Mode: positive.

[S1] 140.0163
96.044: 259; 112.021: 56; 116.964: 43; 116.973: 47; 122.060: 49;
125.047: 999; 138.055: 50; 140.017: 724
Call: Ion formula probably C6H6NOS+. The call may need more than this one scan. tR 427 s.

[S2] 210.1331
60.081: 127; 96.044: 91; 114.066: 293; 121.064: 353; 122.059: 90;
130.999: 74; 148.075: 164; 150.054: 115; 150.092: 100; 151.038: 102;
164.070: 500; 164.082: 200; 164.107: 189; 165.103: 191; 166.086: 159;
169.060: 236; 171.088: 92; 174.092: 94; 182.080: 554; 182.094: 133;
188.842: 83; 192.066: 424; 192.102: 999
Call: By mass alone: 114.066 C4H8N3O+, 60.081 C3H10N+. tR 431 s.

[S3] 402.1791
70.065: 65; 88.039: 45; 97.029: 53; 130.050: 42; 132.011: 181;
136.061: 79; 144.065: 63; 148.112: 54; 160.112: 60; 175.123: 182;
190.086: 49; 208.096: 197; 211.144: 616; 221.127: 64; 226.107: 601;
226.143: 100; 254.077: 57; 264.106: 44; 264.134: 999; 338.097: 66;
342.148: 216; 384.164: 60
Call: By mass alone: 160.112 C11H14N+, 148.112 C10H14N+, 144.065 C6H10NO3+, 136.061 C5H6N5+, 97.029 C5H5O2+, 70.065 C4H8N+. tR 422 s.

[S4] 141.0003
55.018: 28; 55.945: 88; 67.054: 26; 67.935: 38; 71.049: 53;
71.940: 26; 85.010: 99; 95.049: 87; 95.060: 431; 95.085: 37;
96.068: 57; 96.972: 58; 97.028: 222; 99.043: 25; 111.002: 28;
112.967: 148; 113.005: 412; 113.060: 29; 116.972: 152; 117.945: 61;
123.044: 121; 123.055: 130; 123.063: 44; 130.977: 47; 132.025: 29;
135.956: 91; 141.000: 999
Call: Ion formula probably C6H5O2S+. tR 413 s.

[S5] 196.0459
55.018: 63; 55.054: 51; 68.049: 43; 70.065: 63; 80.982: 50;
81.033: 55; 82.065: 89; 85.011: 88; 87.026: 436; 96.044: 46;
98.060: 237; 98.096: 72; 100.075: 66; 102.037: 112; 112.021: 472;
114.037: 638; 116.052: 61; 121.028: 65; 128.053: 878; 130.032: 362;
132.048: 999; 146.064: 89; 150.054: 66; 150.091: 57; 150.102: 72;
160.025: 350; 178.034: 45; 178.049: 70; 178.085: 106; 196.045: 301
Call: Ion C6H14NO2S2+, likely [M+H]+ of C6H13NO2S2; structure open. Estimated probability 0.81. tR 431 s.
Peak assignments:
  196.045 precursor
  178.034 C6H12NOS2+ loss of H2O
  160.025 C6H10NS2+ loss of 2 H2O
  146.064 C6H12NOS+ loss of H2OS
  132.048 C5H10NOS+ loss of CH4OS
  130.032 C5H8NOS+ loss of CH6OS
  128.053 C6H10NS+ loss of H4O2S
  116.052 C5H10NS+ loss of CH4O2S
  114.037 C5H8NS+ loss of CH6O2S
  112.021 C5H6NS+ loss of CH8O2S
  102.037 C4H8NS+ loss of C2H6O2S
  100.075 C5H10NO+ loss of CH4OS2
  98.096 C6H12N+ loss of H2O2S2
  98.060 C5H8NO+ loss of CH6OS2
  96.044 C5H6NO+
  87.026 C4H7S+
  85.011 C4H5S+
  82.065 C5H8N+
  81.033 C5H5O+
  80.982 CH5S2+
  70.065 C4H8N+
  68.049 C4H6N+
  55.054 C4H7+
  55.018 C3H3O+

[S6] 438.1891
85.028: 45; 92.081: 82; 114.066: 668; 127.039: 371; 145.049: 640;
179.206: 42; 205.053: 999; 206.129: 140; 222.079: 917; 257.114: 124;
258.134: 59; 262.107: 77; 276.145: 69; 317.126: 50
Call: By mass alone: 145.049 C6H9O4+, 127.039 C6H7O3+, 114.066 C4H8N3O+. Tentative formulas, best first: C20H29ClN5O4+ (score 0.10, explains 94%). tR 424 s.

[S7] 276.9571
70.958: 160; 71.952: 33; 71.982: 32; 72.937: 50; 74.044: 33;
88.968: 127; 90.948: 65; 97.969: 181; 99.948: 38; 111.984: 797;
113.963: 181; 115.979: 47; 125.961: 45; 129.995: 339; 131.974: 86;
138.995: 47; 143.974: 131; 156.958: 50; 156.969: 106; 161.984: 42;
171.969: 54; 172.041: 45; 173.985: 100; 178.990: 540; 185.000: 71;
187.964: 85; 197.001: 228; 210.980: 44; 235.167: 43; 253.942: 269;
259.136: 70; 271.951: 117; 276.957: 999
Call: Likely inorganic or metal-containing ion. Estimated probability 0.80. tR 418 s.

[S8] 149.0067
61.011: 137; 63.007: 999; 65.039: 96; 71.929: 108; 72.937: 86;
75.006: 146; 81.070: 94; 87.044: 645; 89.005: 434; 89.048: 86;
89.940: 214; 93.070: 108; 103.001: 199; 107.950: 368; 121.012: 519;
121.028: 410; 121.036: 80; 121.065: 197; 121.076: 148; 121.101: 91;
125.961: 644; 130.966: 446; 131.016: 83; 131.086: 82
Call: Losses from the precursor: CO to 121.012, CH2O2 to 103.001, C2H2O3 to 75.006, C3H2O3 to 63.007. tR 411 s.

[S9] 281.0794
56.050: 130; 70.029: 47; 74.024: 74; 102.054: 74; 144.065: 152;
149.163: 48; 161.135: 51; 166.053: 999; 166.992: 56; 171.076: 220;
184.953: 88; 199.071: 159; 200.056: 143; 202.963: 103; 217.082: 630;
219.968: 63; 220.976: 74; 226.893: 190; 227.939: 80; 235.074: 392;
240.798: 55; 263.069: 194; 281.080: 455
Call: Ion formula probably C9H17N2O6S+. Estimated probability 0.79. tR 413 s.
Peak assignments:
  281.080 precursor
  263.069 C9H15N2O5S+ loss of H2O
  235.074 C8H15N2O4S+ loss of CH2O2
  217.082 C8H13N2O5+ loss of CH4OS
  200.056 C8H10NO5+ loss of CH7NOS
  199.071 C8H11N2O4+ loss of CH6O2S
  171.076 C7H11N2O3+
  166.053 C5H12NO3S+
  144.065 C6H10NO3+
  102.054 C4H8NO2+
  74.024 C2H4NO2+
  70.029 C3H4NO+
  56.050 C3H6N+
Chance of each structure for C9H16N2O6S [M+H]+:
  CS(=O)CCC(NC(=O)C(N)CC(=O)O)C(=O)O (in silico) 0.13
  CS(=O)CCC(N)C(=O)NC(CC(=O)O)C(=O)O (in silico) 0.07
  other 0.80

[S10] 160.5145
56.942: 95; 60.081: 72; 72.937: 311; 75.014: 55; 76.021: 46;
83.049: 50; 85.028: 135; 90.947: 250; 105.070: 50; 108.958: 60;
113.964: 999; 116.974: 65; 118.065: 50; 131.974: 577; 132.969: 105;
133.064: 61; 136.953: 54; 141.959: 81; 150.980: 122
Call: Likely inorganic or metal-containing ion. Estimated probability 0.65. tR 410 s.

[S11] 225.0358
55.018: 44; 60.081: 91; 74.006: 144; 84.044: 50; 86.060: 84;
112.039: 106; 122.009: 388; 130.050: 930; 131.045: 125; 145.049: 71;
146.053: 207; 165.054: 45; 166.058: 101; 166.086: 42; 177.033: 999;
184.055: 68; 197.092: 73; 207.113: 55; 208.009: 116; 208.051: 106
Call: Losses from the precursor: NH3 to 208.009, CH4S to 177.033. Tentative formulas, best first: C6H13N2O3S2+ (score 0.79, explains 66%). Top candidate: [M+H]+ of C6H12N2O3S2. If C6H13N2O3S2+: main product ions: 208.009 C6H10NO3S2+, 177.033 C5H9N2O3S+, 131.045 C4H7N2O3+, 130.050 C5H8NO3+, 122.009 C3H8NS2+, 112.039 C5H6NO2+, 86.060 C4H8NO+, 84.044 C4H6NO+, 74.006 C2H4NS+, 60.081 C3H10N+, 55.018 C3H3O+. tR 423 s.

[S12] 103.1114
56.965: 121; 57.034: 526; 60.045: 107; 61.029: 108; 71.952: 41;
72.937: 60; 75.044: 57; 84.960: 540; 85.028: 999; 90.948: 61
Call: Ion C6H15O+, likely [M+H]+ of C6H14O; structure open. Much of the strong signal is not assigned to this ion. tR 416 s.

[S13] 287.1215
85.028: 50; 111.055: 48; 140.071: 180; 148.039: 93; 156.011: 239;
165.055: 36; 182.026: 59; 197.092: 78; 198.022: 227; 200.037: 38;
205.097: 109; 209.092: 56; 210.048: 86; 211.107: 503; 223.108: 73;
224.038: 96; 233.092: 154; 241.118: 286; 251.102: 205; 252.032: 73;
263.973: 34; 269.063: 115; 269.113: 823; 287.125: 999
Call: By mass alone: 111.055 C5H7N2O+, 85.028 C4H5O2+. tR 431 s.

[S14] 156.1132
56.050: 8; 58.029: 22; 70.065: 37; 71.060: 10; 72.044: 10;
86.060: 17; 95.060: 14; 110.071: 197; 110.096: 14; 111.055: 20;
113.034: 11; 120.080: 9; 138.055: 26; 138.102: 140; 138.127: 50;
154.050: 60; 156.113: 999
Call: Ion formula probably C7H14N3O+. Estimated probability 0.64. tR 422 s.
Peak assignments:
  156.113 precursor
  138.102 C7H12N3+ loss of H2O
  111.055 C5H7N2O+ loss of C2H7N
  110.071 C5H8N3+ loss of C2H6O
  95.060 C5H7N2+ loss of C2H7NO
  86.060 C4H8NO+ loss of C3H6N2
  72.044 C3H6NO+ loss of C4H8N2
  71.060 C3H7N2+ loss of C4H7NO
  70.065 C4H8N+ loss of C3H6N2O
  58.029 C2H4NO+ loss of C5H10N2
  56.050 C3H6N+

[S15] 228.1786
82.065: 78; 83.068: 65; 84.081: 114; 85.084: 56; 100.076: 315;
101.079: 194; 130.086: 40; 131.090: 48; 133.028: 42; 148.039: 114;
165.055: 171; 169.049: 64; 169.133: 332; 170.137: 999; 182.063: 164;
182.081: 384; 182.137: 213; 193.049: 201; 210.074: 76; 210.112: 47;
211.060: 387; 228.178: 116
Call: Ion formula probably C12H23N2O2+. What was isolated is the M+1 isotope of that ion. tR 423 s.

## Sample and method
Species: Homo sapiens
Sample: material: urine; method: LC-MS/MS positive, data-dependent MS2 setting IE2; treatment: nonsmokers
Project: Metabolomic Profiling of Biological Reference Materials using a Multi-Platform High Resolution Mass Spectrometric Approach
